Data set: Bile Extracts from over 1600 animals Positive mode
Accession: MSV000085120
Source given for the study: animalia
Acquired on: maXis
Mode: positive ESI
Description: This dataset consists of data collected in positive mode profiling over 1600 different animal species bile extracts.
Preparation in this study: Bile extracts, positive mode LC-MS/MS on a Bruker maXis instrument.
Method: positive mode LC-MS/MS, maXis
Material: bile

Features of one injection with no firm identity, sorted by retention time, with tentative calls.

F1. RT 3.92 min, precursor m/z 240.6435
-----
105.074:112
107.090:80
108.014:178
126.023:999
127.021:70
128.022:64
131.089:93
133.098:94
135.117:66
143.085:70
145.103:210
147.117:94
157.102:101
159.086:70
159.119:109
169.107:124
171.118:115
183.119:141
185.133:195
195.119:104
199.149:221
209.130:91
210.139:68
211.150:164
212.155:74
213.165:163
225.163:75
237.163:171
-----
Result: Formula: undetermined. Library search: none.

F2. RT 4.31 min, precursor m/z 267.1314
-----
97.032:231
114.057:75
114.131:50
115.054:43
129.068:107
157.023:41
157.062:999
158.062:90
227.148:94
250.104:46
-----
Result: Small ions: 114.057 C5H8NO2+. Tentative formulas, best first: C13H19N2O4+, score 0.45. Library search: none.

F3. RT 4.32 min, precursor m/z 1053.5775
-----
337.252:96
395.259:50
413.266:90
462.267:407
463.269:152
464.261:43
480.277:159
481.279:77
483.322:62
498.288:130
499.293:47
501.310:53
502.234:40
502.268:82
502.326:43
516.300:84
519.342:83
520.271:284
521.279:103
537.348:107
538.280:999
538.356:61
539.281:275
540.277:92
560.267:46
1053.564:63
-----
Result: Composition C52H90N2NaO14S2+; not identified further. Some main peaks are unassigned, so the spectrum may be mixed.

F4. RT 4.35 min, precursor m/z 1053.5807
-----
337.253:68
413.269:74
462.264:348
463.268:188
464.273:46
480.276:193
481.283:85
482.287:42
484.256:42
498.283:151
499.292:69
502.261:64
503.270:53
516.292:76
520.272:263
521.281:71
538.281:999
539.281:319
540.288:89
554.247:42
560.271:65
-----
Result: Composition C52H90N2NaO14S2+; not identified further. Some main peaks are unassigned, so the spectrum may be mixed.

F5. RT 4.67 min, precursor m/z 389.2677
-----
133.103:226 [C10H13+]
143.088:124
145.100:169 [C11H13+]
157.102:218 [C12H13+]
159.120:253
169.104:164
173.129:107
183.117:154 [C14H15+]
185.132:220 [C14H17+]
187.147:108
197.136:241
199.148:206 [C15H19+]
209.135:180
211.149:280 [C16H19+]
213.165:141 [C16H21+]
225.163:154 [C17H21+]
227.146:135
243.132:139
245.154:132 [C16H21O2+]
253.163:133
253.198:369
254.198:198
259.167:115
271.170:286 [C18H23O2+]
335.235:202 [C24H31O+]
353.245:999 [C24H33O2+]
354.248:267
371.260:184 [C24H35O3+]
-----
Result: C24H37O4+; most likely C24H40O6 as [M+H-2H2O]+. No structure assigned. Class: Steroids and steroid derivatives. Confidence 0.72.
Candidates for C24H40O6 [M+H-2H2O]+, with the chance of each: CC(CCC(=O)O)C1(O)CCC2C3C(O)CC4CC(O)CCC4(C)C3CC(O)C21C 0.05; CC(CCC(=O)O)C1C(O)CC2C3C(O)CC4CC(O)CCC4(C)C3CC(O)C21C 0.05; something else 0.90

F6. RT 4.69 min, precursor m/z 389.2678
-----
109.103:173 [C8H13+]
119.084:162
131.084:168
135.081:164 [C9H11O+]
143.085:277 [C11H11+]
145.104:212
147.120:202
157.104:186
159.118:339 [C12H15+]
185.131:249 [C14H17+]
197.135:314
199.151:312
201.127:151 [C14H17O+]
211.148:485 [C16H19+]
213.157:182
225.166:173 [C17H21+]
227.143:221 [C16H19O+]
243.133:161
245.155:249 [C16H21O2+]
251.164:152 [C15H23O3+]
253.196:338 [C19H25+]
254.200:181
271.167:279
285.186:150 [C19H25O2+]
335.236:450 [C24H31O+]
353.245:999 [C24H33O2+]
354.251:275
371.252:247
-----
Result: C24H37O4+; most likely C24H36O4 as [M+H]+. No structure assigned. Class: Steroids and steroid derivatives. Confidence 0.74.

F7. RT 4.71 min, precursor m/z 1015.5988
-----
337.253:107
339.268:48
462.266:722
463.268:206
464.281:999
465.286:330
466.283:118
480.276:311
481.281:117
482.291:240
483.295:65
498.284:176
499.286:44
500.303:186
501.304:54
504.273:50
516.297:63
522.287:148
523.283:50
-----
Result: Best ion formula, uncertain: C54H88NaO16+. Another ion of the same compound would help confirm this. Confidence 0.73.

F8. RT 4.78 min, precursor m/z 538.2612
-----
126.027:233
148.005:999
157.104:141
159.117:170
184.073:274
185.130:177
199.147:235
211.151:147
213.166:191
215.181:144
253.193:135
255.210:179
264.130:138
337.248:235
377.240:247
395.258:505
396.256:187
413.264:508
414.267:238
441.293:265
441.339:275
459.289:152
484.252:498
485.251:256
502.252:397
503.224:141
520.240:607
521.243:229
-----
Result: Precursor loses H2O + NH3 to 503.224. Formula: undetermined. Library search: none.

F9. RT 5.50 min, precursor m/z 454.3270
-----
98.981:43
104.109:666 [C5H14NO+]
105.113:40
125.001:277 [C2H6O4P+]
155.010:90 [C3H8O5P+]
184.074:999
185.077:66
454.327:220 [C22H49NO6P+ (precursor)]
-----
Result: Probably LPC O-14:0, C22H48NO6P, as [M+H]+. Confidence 0.78.

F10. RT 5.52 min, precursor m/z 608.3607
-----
126.028:50
135.050:51
148.005:999
150.000:71
154.056:62
210.119:50
216.174:56
254.087:60 [C12H16NO3S+]
256.147:51
296.246:79
296.271:91
327.305:56
335.221:53
343.082:51
360.265:94
409.139:48
426.303:52
430.330:53
432.103:51
554.321:214
555.359:100
572.319:126
573.279:51
573.330:91
574.310:51
578.232:49
590.350:153 [C31H53NNaO6S+]
608.365:61 [C31H55NNaO7S+ (precursor)]
-----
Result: Best ion formula, uncertain: C31H55NNaO7S+. Another ion of the same compound would help confirm this. Confidence 0.78.

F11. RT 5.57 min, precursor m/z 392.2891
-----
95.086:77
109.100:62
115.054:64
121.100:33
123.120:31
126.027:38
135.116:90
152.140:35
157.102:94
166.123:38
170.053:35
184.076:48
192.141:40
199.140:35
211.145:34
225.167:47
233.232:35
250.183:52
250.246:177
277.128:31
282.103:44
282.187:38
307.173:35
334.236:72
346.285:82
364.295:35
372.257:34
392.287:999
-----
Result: Precursor loses CO to 364.295, CH2O2 to 346.285. Small ions: 95.086 C7H11+. Formula: undetermined. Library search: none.

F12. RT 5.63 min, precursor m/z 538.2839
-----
148.004:139
164.059:61
360.274:999
361.226:42 [C18H33O7+]
361.277:262
362.280:51
395.252:42
406.280:700
407.280:175
-----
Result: [M+Na]+ of C26H45NO7S; a weak lead is Taurocholic acid, CC(CCC(=O)NCCS(=O)(=O)O)C1CCC2C3C(O)CC4CC(O)CCC4(C)C3CC(O)C12C or something close to it. A better scan would help confirm this. Confidence 0.66.
Candidates for C26H45NO7S [M+Na]+, with the chance of each: CC(CCC(=O)NCCS(=O)(=O)O)C1CCC2C3(O)CCC4CC(O)CCC4(C)C3CC(O)C12C 0.06; Taurocholic acid, CC(CCC(=O)NCCS(=O)(=O)O)C1CCC2C3C(O)CC4CC(O)CCC4(C)C3CC(O)C12C 0.04; CC(CCC(=O)NCCS(=O)(=O)O)C1CCC2C3CC(O)C4CC(O)CCC4(C)C3CC(O)C12C 0.04; something else 0.86

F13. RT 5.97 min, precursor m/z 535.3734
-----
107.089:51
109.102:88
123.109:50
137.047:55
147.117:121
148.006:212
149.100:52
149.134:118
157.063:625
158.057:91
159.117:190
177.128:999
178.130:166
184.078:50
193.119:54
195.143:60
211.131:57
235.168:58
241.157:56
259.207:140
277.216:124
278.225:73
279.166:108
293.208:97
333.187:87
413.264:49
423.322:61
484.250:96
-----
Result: Small ions: 159.117 C12H15+, 149.134 C11H17+, 109.102 C8H13+. Formula: undetermined. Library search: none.

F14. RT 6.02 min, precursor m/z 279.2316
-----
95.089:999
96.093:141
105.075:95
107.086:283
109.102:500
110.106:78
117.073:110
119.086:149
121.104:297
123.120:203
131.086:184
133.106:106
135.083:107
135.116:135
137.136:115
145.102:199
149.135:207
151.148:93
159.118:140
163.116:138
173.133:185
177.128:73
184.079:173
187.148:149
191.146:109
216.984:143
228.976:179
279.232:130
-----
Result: Composition C18H31O2+; not identified further. A better scan would help confirm this. Some main peaks are unassigned, so the spectrum may be mixed.

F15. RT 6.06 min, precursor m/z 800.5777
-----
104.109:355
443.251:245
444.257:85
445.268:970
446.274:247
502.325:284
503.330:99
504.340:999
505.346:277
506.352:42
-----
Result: Best ion formula, uncertain: C44H83NO9P+.

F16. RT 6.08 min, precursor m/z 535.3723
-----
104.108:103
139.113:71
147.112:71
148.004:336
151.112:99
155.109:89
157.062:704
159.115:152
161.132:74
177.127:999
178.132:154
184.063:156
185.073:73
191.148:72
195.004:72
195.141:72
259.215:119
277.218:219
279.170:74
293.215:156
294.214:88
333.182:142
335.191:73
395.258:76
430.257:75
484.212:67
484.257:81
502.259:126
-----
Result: Small ions: 147.112 C6H15N2O2+, 104.108 C5H14NO+. Formula: undetermined. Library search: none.

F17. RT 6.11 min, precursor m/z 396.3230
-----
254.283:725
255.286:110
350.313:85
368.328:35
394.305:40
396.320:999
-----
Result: Tentative formulas, best first: C27H42NO+, score 0.65; C20H47NO4P+, score 0.15; C22H42N3O3+, score 0.13. The first would be C27H41NO as [M+H]+. Under C27H42NO+: main product ions: 368.328 C26H42N+, 254.283 C17H36N+. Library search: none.

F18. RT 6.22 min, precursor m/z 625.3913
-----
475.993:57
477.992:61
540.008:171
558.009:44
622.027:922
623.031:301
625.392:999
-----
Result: Composition C32H58NaO10+; not identified further. Another ion of the same compound would help confirm this. Some main peaks are unassigned, so the spectrum may be mixed.

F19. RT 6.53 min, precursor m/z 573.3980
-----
105.073:50
121.067:458
122.071:46
133.089:341
135.081:118 [C9H11O+]
147.080:276 [C10H11O+]
148.088:56
149.099:230
161.099:44
163.114:90
165.093:269 [C10H13O2+]
177.119:114
193.123:52 [C12H17O2+]
209.117:127 [C12H17O3+]
247.205:999 [C17H27O+]
248.211:174
273.220:53 [C19H29O+]
291.232:486 [C19H31O2+]
292.234:112
349.233:101
-----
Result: [M+H]+ of C31H56O9; best candidate, uncertain: CCCCCCCCCc1ccc(OCCOCCOCCOCCOCCOCCOCCOCCO)cc1. Confidence 0.51.
Candidates for C31H56O9 [M+H]+, with the chance of each: CCCCCCCCCc1ccc(OCCOCCOCCOCCOCCOCCOCCOCCO)cc1 0.51; CCCCCCC(C)(C)c1ccc(OCCOCCOCCOCCOCCOCCOCCOCCO)cc1 0.03; CCC(C)CCC(CC)c1ccc(OCCOCCOCCOCCOCCOCCOCCOCCO)cc1 0.03; something else 0.43
